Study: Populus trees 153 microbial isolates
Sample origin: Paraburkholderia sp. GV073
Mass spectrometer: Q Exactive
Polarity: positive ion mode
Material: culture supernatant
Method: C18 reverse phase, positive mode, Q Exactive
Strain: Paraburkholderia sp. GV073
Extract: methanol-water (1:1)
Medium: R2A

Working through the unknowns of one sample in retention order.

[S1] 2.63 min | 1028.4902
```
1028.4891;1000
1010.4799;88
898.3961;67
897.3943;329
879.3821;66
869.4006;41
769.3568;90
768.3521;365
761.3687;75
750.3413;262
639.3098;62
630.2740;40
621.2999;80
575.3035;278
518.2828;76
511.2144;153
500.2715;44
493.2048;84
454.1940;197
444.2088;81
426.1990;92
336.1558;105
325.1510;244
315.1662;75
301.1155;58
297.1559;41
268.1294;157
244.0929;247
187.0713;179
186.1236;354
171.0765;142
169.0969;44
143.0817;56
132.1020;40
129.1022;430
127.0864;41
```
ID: Losses from the precursor: H2O to 1010.4799. By mass alone: 171.0765 C7H11N2O3+, 143.0817 C6H11N2O2+, 132.1020 C6H14NO2+, 127.0864 C6H11N2O+.

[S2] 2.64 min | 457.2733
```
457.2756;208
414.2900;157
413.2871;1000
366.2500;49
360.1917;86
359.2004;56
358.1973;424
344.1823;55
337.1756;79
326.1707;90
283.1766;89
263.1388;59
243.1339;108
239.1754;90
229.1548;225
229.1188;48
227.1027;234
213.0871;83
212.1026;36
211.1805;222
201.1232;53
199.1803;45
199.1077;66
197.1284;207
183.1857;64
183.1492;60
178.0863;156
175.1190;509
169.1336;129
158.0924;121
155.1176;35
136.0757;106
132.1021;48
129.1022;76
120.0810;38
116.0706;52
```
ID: By mass alone: 169.1336 C9H17N2O+, 158.0924 C6H12N3O2+, 136.0757 C8H10NO+, 116.0706 C5H10NO2+.

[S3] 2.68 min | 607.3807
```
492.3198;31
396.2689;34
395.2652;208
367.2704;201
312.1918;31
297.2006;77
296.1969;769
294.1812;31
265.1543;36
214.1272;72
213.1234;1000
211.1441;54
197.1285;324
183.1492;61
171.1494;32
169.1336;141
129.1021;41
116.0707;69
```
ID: Tentatively CC(C)C(NC(=O)C1CCCN1)C(=O)NC(C(=O)NC(C(=O)N1CCCC1C(=O)N1CCCC1C(=O)O)C(C)C)C(C)C or a related isomer (C30H50N6O7, [M+H]+). Likely class: Polypeptides. Confidence 0.65.
Candidates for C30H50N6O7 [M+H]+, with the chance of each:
  65% CC(C)C(NC(=O)C1CCCN1)C(=O)NC(C(=O)NC(C(=O)N1CCCC1C(=O)N1CCCC1C(=O)O)C(C)C)C(C)C
  4% CC(C)C(N)C(=O)N1CCCC1C(=O)NC(C(=O)NC(C(=O)N1CCCC1C(=O)N1CCCC1C(=O)O)C(C)C)C(C)C (in silico)
  31% something else
Assigned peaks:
  m/z 116.0707 C5H10NO2+
  m/z 169.1336 C9H17N2O+
  m/z 183.1492 C10H19N2O+
  m/z 197.1285 C10H17N2O2+
  m/z 211.1441 C11H19N2O2+
  m/z 213.1234 C10H17N2O3+
  m/z 296.1969 C15H26N3O3+
  m/z 395.2652 C20H35N4O4+

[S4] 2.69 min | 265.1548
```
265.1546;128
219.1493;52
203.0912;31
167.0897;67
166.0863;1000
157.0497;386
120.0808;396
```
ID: Tentatively 2-(5-aminopentanoylamino)-3-phenylpropanoic acid, NCCCCC(=O)NC(Cc1ccccc1)C(=O)O or a related isomer (C14H20N2O3, [M+H]+). Likely class: Carboxylic acids and derivatives. Confidence 0.51.
Candidates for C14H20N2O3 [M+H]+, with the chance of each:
  12% 2-(5-aminopentanoylamino)-3-phenylpropanoic acid, NCCCCC(=O)NC(Cc1ccccc1)C(=O)O
  11% 2-(4-aminopentanoylamino)-3-phenylpropanoic acid, CC(N)CCC(=O)NC(Cc1ccccc1)C(=O)O
  4% 2-[(4-amino-2-methylbutanoyl)amino]-3-phenylpropanoic acid, CC(CCN)C(=O)NC(Cc1ccccc1)C(=O)O
  73% something else
Assigned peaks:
  m/z 120.0808 C8H10N+ (loss of C6H11NO3)
  m/z 166.0863 C9H12NO2+ (loss of C5H9NO)
  m/z 219.1493 C13H19N2O+ (loss of CH2O2)
  m/z 265.1546 C14H21N2O3+ (precursor)

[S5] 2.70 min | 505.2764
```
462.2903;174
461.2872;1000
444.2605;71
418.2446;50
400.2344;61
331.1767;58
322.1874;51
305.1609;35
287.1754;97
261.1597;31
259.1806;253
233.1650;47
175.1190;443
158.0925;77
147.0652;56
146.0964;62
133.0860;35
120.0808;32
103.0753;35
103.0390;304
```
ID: Likely formula C24H36N6O6 ([M+H]+, ion C24H37N6O6+). Confidence 0.87.
Assigned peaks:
  m/z 103.0390 C4H7O3+
  m/z 146.0964 C10H12N+
  m/z 147.0652 C6H11O4+
  m/z 158.0925 C6H12N3O2+
  m/z 175.1190 C6H15N4O2+
  m/z 233.1650 C14H21N2O+
  m/z 259.1806 C16H23N2O+
  m/z 287.1754 C17H23N2O2+
  m/z 322.1874 C15H24N5O3+ (loss of C9H13NO3)
  m/z 331.1767 C17H23N4O3+ (loss of C7H14N2O3)
  m/z 400.2344 C21H30N5O3+ (loss of C3H7NO3)
  m/z 418.2446 C21H32N5O4+ (loss of C3H5NO2)
  m/z 444.2605 C23H34N5O4+ (loss of CH3NO2)
  m/z 461.2872 C23H37N6O4+ (loss of CO2)

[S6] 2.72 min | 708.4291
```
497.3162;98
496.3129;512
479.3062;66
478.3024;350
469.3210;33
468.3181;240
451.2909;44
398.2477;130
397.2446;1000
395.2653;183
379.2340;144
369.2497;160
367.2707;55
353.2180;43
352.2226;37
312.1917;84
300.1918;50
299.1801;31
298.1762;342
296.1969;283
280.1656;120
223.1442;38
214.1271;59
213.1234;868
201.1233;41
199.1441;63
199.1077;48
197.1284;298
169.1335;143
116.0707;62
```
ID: Likely CC(C)C(NC(=O)C(NC(=O)C1CCCN1C(=O)C(N)C(C)O)C(C)C)C(=O)NC(C(=O)N1CCCC1C(=O)N1CCCC1C(=O)O)C(C)C or a close isomer (C34H57N7O9, [M+H]+). Likely class: Polypeptides. Confidence 0.80.
Candidates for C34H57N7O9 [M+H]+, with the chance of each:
  80% CC(C)C(NC(=O)C(NC(=O)C1CCCN1C(=O)C(N)C(C)O)C(C)C)C(=O)NC(C(=O)N1CCCC1C(=O)N1CCCC1C(=O)O)C(C)C
  20% something else
Assigned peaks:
  m/z 116.0707 C5H10NO2+
  m/z 169.1335 C9H17N2O+
  m/z 197.1284 C10H17N2O2+
  m/z 199.1077 C9H15N2O3+
  m/z 199.1441 C10H19N2O2+
  m/z 201.1233 C9H17N2O3+
  m/z 213.1234 C10H17N2O3+
  m/z 280.1656 C14H22N3O3+
  m/z 296.1969 C15H26N3O3+
  m/z 298.1762 C14H24N3O4+
  m/z 300.1918 C14H26N3O4+
  m/z 312.1917 C15H26N3O4+
  m/z 496.3129 C24H42N5O6+

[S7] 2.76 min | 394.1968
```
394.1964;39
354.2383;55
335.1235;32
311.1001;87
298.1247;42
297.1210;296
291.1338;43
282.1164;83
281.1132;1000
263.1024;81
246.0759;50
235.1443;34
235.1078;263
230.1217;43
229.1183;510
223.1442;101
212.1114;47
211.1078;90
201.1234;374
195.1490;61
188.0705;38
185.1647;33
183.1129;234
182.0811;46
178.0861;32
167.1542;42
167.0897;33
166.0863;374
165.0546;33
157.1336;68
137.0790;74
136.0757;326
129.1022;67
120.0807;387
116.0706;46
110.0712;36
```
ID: Tentatively Leu-Asp-Phe, CC(C)CC(N)C(=O)NC(CC(=O)O)C(=O)NC(Cc1ccccc1)C(=O)O or a related isomer (C19H27N3O6, [M+H]+). Confidence 0.51.
Assigned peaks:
  m/z 116.0706 C5H10NO2+
  m/z 120.0807 C8H10N+
  m/z 136.0757 C8H10NO+
  m/z 157.1336 C8H17N2O+
  m/z 166.0863 C9H12NO2+
  m/z 167.1542 C10H19N2+
  m/z 182.0811 C9H12NO3+
  m/z 183.1129 C9H15N2O2+
  m/z 195.1490 C11H19N2O+ (loss of C8H9NO5)
  m/z 201.1234 C9H17N2O3+ (loss of C10H11NO3)
  m/z 211.1078 C10H15N2O3+ (loss of C9H13NO3)
  m/z 223.1442 C12H19N2O2+ (loss of C7H9NO4)
  m/z 229.1183 C10H17N2O4+ (loss of C9H11NO2)
  m/z 235.1078 C12H15N2O3+ (loss of C7H13NO3)
  m/z 246.0759 C13H12NO4+ (loss of C6H16N2O2)
  m/z 263.1024 C13H15N2O4+ (loss of C6H13NO2)
  m/z 281.1132 C13H17N2O5+ (loss of C6H11NO)
  m/z 291.1338 C15H19N2O4+ (loss of C4H9NO2)
  m/z 297.1210 C14H19NO6+•
  m/z 394.1964 C19H28N3O6+ (precursor)

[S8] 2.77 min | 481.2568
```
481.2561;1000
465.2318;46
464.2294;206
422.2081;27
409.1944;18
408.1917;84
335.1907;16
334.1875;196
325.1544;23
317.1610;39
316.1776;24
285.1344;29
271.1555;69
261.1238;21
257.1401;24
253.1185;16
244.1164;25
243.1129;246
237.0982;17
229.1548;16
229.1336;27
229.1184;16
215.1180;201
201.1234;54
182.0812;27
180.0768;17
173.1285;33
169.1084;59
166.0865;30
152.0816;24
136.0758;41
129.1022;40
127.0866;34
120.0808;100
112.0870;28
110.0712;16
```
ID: Tentative composition C25H33N6O4+. Confidence 0.76.
Assigned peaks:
  m/z 110.0712 C5H8N3+
  m/z 112.0870 C5H10N3+
  m/z 120.0808 C8H10N+
  m/z 127.0866 C6H11N2O+
  m/z 136.0758 C8H10NO+
  m/z 152.0816 C7H10N3O+
  m/z 166.0865 C9H12NO2+
  m/z 169.1084 C7H13N4O+
  m/z 173.1285 C8H17N2O2+
  m/z 180.0768 C8H10N3O2+
  m/z 182.0812 C9H12NO3+
  m/z 201.1234 C9H17N2O3+
  m/z 215.1180 C13H15N2O+
  m/z 229.1184 C10H17N2O4+
  m/z 229.1336 C14H17N2O+
  m/z 229.1548 C11H21N2O3+
  m/z 237.0982 C10H13N4O3+
  m/z 243.1129 C14H15N2O2+
  m/z 253.1185 C12H17N2O4+
  m/z 257.1401 C14H17N4O+
  m/z 261.1238 C14H17N2O3+
  m/z 271.1555 C15H19N4O+
  m/z 285.1344 C15H17N4O2+ (loss of C10H16N2O2)
  m/z 316.1776 C16H22N5O2+ (loss of C9H11NO2)
  m/z 317.1610 C16H21N4O3+ (loss of C9H12N2O)
  m/z 325.1544 C19H21N2O3+ (loss of C6H12N4O)
  m/z 334.1875 C16H24N5O3+ (loss of C9H9NO)
  m/z 408.1917 C23H26N3O4+ (loss of C2H7N3)
  m/z 422.2081 C24H28N3O4+ (loss of CH5N3)
  m/z 464.2294 C25H30N5O4+ (loss of NH3)
  m/z 481.2561 C25H33N6O4+ (precursor)

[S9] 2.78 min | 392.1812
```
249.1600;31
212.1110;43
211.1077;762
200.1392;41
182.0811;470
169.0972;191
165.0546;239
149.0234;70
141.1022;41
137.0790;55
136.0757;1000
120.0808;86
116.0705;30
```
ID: Likely formula C19H25N3O6 ([M+H]+, ion C19H26N3O6+). Confidence 0.79.
Assigned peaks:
  m/z 120.0808 C8H10N+
  m/z 136.0757 C8H10NO+
  m/z 141.1022 C7H13N2O+
  m/z 149.0234 C8H5O3+
  m/z 165.0546 C9H9O3+
  m/z 169.0972 C8H13N2O2+
  m/z 182.0811 C9H12NO3+
  m/z 200.1392 C9H18N3O2+ (loss of C10H8O4)
  m/z 211.1077 C10H15N2O3+ (loss of C9H11NO3)

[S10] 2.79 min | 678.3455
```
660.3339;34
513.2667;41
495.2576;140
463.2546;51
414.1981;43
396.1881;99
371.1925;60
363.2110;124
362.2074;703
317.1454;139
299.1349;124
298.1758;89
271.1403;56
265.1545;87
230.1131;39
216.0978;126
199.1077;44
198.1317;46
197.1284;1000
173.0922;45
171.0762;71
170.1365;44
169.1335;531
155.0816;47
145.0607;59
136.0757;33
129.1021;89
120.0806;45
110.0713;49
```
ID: Tentative composition C31H48N7O10+. Confidence 0.86.
Assigned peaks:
  m/z 110.0713 C5H8N3+
  m/z 120.0806 C8H10N+
  m/z 145.0607 C5H9N2O3+
  m/z 155.0816 C7H11N2O2+
  m/z 169.1335 C9H17N2O+
  m/z 171.0762 C7H11N2O3+
  m/z 173.0922 C7H13N2O3+
  m/z 197.1284 C10H17N2O2+
  m/z 199.1077 C9H15N2O3+
  m/z 216.0978 C8H14N3O4+
  m/z 265.1545 C14H21N2O3+
  m/z 271.1403 C11H19N4O4+
  m/z 298.1758 C14H24N3O4+
  m/z 362.2074 C19H28N3O4+
  m/z 414.1981 C17H28N5O7+
  m/z 513.2667 C22H37N6O8+ (loss of C9H11NO2)

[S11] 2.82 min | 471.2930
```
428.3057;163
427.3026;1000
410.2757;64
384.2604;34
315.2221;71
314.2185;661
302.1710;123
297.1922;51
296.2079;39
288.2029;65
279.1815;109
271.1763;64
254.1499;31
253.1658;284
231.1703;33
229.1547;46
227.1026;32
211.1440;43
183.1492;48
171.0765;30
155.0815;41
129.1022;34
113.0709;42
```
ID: Losses from the precursor: CO2 to 427.3026.

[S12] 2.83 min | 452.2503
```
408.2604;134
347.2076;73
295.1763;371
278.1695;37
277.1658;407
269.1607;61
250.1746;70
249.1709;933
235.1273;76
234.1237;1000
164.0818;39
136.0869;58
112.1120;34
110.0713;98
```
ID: Tentative composition C21H34N5O6+. Confidence 0.60.
Assigned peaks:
  m/z 110.0713 C5H8N3+
  m/z 136.0869 C7H10N3+
  m/z 234.1237 C12H16N3O2+
  m/z 249.1709 C13H21N4O+
  m/z 269.1607 C12H21N4O3+ (loss of C9H13NO3)
  m/z 295.1763 C14H23N4O3+ (loss of C7H11NO3)
  m/z 347.2076 C18H27N4O3+ (loss of C3H7NO3)
  m/z 408.2604 C20H34N5O4+ (loss of CO2)

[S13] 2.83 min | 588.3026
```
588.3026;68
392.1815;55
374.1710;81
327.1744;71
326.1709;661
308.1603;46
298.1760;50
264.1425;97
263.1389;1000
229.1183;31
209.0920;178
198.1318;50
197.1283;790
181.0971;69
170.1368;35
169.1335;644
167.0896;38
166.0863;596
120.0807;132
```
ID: Likely CC(C)C(NC(=O)C1CCCN1)C(=O)NC(CCC(=O)O)C(=O)N1CCCC1C(=O)NC(Cc1ccccc1)C(=O)O or a close isomer (C29H41N5O8, [M+H]+). Likely class: Polypeptides. Confidence 0.80.
Candidates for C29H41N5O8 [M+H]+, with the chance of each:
  80% CC(C)C(NC(=O)C1CCCN1)C(=O)NC(CCC(=O)O)C(=O)N1CCCC1C(=O)NC(Cc1ccccc1)C(=O)O
  20% something else
Assigned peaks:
  m/z 120.0807 C8H10N+
  m/z 166.0863 C9H12NO2+
  m/z 169.1335 C9H17N2O+
  m/z 181.0971 C9H13N2O2+
  m/z 197.1283 C10H17N2O2+
  m/z 209.0920 C10H13N2O3+
  m/z 263.1389 C14H19N2O3+
  m/z 298.1760 C14H24N3O4+
  m/z 308.1603 C15H22N3O4+
  m/z 326.1709 C15H24N3O5+
  m/z 374.1710 C19H24N3O5+
  m/z 392.1815 C19H26N3O6+ (loss of C10H16N2O2)
  m/z 588.3026 C29H42N5O8+ (precursor)

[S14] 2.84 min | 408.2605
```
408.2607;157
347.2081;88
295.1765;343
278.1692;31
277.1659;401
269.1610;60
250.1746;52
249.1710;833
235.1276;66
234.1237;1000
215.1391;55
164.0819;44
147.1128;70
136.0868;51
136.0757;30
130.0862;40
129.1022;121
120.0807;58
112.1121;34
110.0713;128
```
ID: Likely formula C20H33N5O4 ([M+H]+, ion C20H34N5O4+). Confidence 0.86.
Assigned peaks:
  m/z 110.0713 C5H8N3+
  m/z 120.0807 C8H10N+
  m/z 130.0862 C6H12NO2+
  m/z 136.0868 C7H10N3+
  m/z 147.1128 C6H15N2O2+
  m/z 164.0819 C8H10N3O+
  m/z 215.1391 C10H19N2O3+ (loss of C10H15N3O)
  m/z 234.1237 C12H16N3O2+ (loss of C8H18N2O2)
  m/z 249.1710 C13H21N4O+ (loss of C7H13NO3)
  m/z 269.1610 C12H21N4O3+ (loss of C8H13NO)
  m/z 277.1659 C14H21N4O2+ (loss of C6H13NO2)
  m/z 295.1765 C14H23N4O3+ (loss of C6H11NO)
  m/z 347.2081 C18H27N4O3+ (loss of C2H7NO)
  m/z 408.2607 C20H34N5O4+ (precursor)

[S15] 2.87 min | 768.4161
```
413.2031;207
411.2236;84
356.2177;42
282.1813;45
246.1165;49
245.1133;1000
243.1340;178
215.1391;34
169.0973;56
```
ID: Tentative composition C35H58N7O12+. Confidence 0.71.
Assigned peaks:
  m/z 169.0973 C8H13N2O2+
  m/z 243.1340 C11H19N2O4+
  m/z 245.1133 C10H17N2O5+
  m/z 282.1813 C14H24N3O3+
  m/z 356.2177 C17H30N3O5+

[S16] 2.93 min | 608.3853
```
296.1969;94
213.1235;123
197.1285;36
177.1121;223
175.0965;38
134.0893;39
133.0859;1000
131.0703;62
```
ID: [M+NH4]+ of C26H54O14, probably HO-PEG13-OH, OCCOCCOCCOCCOCCOCCOCCOCCOCCOCCOCCOCCOCCO. Likely class: Organooxygen compounds. Confidence 0.90.
Candidates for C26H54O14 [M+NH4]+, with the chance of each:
  90% HO-PEG13-OH, OCCOCCOCCOCCOCCOCCOCCOCCOCCOCCOCCOCCOCCO
  10% something else
Assigned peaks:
  m/z 131.0703 C6H11O3+
  m/z 133.0859 C6H13O3+ from *CCOCCOCCO
  m/z 177.1121 C8H17O4+ from *CCOCCOCCOCCO
